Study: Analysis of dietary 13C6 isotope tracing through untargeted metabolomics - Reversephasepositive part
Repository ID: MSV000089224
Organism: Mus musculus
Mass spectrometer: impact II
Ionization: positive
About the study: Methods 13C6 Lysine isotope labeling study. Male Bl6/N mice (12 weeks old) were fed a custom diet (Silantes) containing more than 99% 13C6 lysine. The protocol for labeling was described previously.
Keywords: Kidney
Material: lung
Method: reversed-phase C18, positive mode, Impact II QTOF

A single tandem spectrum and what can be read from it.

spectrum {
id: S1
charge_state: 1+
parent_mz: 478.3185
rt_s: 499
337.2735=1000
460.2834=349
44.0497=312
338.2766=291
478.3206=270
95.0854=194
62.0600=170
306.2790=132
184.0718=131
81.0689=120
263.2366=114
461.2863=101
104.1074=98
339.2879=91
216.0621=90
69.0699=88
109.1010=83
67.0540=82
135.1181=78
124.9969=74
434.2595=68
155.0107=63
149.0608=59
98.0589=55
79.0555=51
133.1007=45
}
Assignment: Ion formula probably C33H40N3+. This scan alone may not settle the call.
